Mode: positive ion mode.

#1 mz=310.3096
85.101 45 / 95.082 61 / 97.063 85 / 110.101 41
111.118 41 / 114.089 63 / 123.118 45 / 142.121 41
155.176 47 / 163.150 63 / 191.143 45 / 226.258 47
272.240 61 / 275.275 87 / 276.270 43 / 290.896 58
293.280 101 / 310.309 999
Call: Ion formula probably C20H40NO+. Retention time: 10.6 min.

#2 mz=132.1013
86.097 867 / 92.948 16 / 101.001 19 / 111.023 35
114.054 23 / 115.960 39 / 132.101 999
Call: Tentatively Leucine, CC(C)CC(N)C(=O)O or a related isomer (C6H13NO2, [M+H]+). Class: Carboxylic acids and derivatives. Confidence 0.63. Retention time: 10.6 min.
Structure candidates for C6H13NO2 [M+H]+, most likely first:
0.63 Leucine, CC(C)CC(N)C(=O)O
0.06 Isoleucine, CCC(C)C(N)C(=O)O
0.31 not listed
Annotated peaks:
86.097 = C5H12N+ (loss of CH2O2)
132.101 = precursor

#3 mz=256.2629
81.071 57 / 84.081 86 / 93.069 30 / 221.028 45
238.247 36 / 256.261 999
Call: Likely formula C16H33NO ([M+H]+, ion C16H34NO+). Confidence 0.84. Retention time: 10.6 min.
Structure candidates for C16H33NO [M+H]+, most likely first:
0.10 12-pyrrolidin-1-yldodecan-1-ol, OCCCCCCCCCCCCN1CCCC1
0.07 OCC1CCCCCCCCCCCCCNC1 (in silico)
0.83 not listed
Annotated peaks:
81.071 = C6H9+ (loss of C10H25NO)
84.081 = C5H10N+ (loss of C11H24O)
93.069 = C7H9+ (loss of C9H25NO)
256.261 = precursor

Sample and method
Organism: Mus musculus
Instrument: maXis
Study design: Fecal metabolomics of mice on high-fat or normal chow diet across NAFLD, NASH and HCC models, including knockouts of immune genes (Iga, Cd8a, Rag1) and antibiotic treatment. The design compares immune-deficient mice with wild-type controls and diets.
Antibiotics: none
Material: feces
Genotype: Iga knockout
Health: FVB, NASH driven HCC, no IgA
Strain: FVB
Method: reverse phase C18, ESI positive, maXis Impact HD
Treatment: high-fat diet
Time: 5 months
Extract: ethanol-water (9:1)
Title: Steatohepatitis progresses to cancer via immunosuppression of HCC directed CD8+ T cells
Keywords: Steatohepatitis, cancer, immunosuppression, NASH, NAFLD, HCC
